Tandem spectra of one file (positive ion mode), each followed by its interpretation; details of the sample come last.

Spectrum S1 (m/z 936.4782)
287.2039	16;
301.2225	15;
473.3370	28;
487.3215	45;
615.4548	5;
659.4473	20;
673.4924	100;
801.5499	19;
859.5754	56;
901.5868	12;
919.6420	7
Best ion formula, uncertain: C44H74NO20+. Likely class: Carboxylic acids and derivatives. A better scan would help confirm this. RT = 614 s.
Annotated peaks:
487.3215 = C33H43O3+

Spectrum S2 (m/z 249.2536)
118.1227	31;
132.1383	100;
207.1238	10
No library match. No formula scored well. Fragments with one fitting formula: 132.1383 C7H18NO+, 118.1227 C6H16NO+. RT = 618 s

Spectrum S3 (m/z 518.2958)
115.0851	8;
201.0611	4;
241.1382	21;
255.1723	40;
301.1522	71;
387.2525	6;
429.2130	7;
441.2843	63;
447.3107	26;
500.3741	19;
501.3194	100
Best ion formula, uncertain: C25H44NO10+. A better scan would help confirm this. RT = 622 s

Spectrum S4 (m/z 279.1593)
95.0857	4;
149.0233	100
Likely formula C16H22O4 ([M+H]+, ion C16H23O4+). Likely class: Benzene and substituted derivatives. RT = 623 s.
Annotated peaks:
149.0233 = C8H5O3+
95.0857 = C7H11+
Possible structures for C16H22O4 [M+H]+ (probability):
Dibutyl phthalate, CCCCOC(=O)c1ccccc1C(=O)OCCCC, p=0.30
Diisobutyl phthalate, CC(C)COC(=O)c1ccccc1C(=O)OCC(C)C, p=0.07
MEHP, CCCCC(CC)COC(=O)c1ccccc1C(=O)O, p=0.05
something else, p=0.58

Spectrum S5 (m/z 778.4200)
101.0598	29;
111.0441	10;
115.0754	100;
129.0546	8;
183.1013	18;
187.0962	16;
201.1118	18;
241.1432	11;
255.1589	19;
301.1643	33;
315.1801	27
Best ion formula, uncertain: C37H64NO16+. RT = 624 s.
Annotated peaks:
315.1801 = C16H27O6+
301.1643 = C15H25O6+
255.1589 = C14H23O4+
241.1432 = C13H21O4+
201.1118 = C10H17O4+
187.0962 = C9H15O4+
183.1013 = C10H15O3+
129.0546 = C6H9O3+
115.0754 = C6H11O2+
111.0441 = C6H7O2+
101.0598 = C5H9O2+

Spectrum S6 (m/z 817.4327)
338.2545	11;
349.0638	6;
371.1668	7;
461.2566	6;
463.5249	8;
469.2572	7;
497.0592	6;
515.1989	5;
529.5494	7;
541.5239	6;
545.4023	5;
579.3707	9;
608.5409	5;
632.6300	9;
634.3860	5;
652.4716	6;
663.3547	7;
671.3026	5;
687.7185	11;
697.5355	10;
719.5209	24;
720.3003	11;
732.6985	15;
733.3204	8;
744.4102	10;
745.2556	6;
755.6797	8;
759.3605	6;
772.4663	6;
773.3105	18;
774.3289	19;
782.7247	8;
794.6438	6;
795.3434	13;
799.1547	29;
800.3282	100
Best ion formula, uncertain: C42H66NaO14+. Some main peaks are unassigned, so the spectrum may be mixed. RT = 635 s

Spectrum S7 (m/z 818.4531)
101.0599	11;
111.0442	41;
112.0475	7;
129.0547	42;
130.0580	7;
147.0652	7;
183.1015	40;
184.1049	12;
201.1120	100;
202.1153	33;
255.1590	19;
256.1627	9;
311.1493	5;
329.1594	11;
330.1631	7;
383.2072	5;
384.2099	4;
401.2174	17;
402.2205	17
Likely formula C40H64O16 ([M+NH4]+, ion C40H68NO16+). RT = 640 s.
Annotated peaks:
402.2205 = C30H28N+
401.2174 = C20H33O8+
383.2072 = C20H31O7+
329.1594 = C16H25O7+
311.1493 = C16H23O6+
255.1590 = C14H23O4+
201.1120 = C10H17O4+
183.1015 = C10H15O3+
147.0652 = C6H11O4+
129.0547 = C6H9O3+
111.0442 = C6H7O2+
101.0599 = C5H9O2+
Possible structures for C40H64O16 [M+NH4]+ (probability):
O=C1CCCCC(=O)OCCCCOC(=O)CCCCC(=O)OCCCCOC(=O)CCCCC(=O)OCCCCOC(=O)CCCCC(=O)OCCCCO1, p=0.47
something else, p=0.53

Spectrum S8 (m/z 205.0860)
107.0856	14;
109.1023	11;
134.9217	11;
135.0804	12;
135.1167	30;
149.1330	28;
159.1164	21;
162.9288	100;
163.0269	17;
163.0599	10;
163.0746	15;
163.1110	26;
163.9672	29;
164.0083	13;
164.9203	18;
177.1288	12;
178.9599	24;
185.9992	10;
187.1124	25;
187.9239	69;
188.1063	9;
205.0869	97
Best ion formula, uncertain: C12H13O3+. This spectrum alone may not be enough to confirm it. RT = 643 s

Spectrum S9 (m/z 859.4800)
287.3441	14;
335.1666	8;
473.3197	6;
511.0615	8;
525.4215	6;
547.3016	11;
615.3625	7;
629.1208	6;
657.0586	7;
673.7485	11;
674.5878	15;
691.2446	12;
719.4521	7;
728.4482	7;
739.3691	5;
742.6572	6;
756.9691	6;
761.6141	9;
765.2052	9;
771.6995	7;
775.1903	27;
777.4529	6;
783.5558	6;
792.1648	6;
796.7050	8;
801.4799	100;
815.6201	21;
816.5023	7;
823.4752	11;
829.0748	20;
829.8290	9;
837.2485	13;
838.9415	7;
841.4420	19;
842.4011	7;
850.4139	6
Best ion formula, uncertain: C42H71N2O16+. This ion alone may not settle the call. RT = 645 s

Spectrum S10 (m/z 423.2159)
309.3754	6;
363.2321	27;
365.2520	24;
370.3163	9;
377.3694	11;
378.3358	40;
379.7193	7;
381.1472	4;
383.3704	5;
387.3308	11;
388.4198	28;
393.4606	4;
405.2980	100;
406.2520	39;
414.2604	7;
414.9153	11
Best ion formula, uncertain: C24H32NaO5+. This ion alone may not settle the call. RT = 648 s

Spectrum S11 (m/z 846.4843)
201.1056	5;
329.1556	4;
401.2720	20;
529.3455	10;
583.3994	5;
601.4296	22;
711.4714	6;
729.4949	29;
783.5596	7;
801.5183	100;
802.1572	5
Best ion formula, uncertain: C42H72NO16+. A better scan would help confirm this. Some main peaks are unassigned, so the spectrum may be mixed. RT = 649 s

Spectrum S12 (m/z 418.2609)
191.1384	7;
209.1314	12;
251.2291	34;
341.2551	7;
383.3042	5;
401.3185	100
Ion formula C24H36NO5+; adduct and structure open. A better scan would help confirm this. Some main peaks are unassigned, so the spectrum may be mixed. RT = 651 s

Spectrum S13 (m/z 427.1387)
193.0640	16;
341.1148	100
Best ion formula, uncertain: C23H23O8+. A better scan would help confirm this. RT = 657 s

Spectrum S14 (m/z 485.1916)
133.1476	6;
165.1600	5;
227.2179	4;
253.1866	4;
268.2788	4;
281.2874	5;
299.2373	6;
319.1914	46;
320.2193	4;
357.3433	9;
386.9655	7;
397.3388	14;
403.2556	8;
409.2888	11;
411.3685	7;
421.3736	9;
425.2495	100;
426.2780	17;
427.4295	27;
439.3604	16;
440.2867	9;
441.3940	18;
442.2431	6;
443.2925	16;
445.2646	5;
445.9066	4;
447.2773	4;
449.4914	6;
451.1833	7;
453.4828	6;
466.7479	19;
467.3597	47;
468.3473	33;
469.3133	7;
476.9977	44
Ion formula C25H29N2O8+; adduct and structure open. This ion alone may not settle the call. Some main peaks are unassigned, so the spectrum may be mixed. RT = 658 s

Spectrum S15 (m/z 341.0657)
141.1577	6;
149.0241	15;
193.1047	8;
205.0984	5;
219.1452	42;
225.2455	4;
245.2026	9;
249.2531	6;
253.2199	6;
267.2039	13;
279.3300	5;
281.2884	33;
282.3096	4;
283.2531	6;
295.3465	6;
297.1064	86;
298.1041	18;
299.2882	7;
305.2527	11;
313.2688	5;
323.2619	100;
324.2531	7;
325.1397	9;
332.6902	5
Ion formula C18H13O7+; adduct and structure open. A better scan would help confirm this. RT = 665 s

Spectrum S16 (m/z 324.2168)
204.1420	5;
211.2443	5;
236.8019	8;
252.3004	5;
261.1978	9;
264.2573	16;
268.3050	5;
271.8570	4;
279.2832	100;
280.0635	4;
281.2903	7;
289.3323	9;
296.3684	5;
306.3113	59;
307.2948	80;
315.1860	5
Best ion formula, uncertain: C18H30NO4+. Some main peaks are unassigned, so the spectrum may be mixed. RT = 671 s

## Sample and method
Species: Mus musculus; MERS coronavirus
Mass spectrometer: LTQ Orbitrap Velos
Preparation in this study: MPLEx chloroform/methanol extraction of lung homogenate; lipid (organic) phase analysed by LC-MS/MS on an LTQ Orbitrap Velos, positive mode, HSS T3 column.
This injection: material: lung; treatment: icMERS-CoV MA1 infection, 5x10^4 pfu; time: day 7; dose: 5x10^4 pfu; strain: C57BL/6J-hDPP4; method: lipidomics LC-MS/MS positive mode, LTQ Orbitrap Velos, HSS T3
Study: Mouse lung lipidome response to an icMERS coronavirus MM001
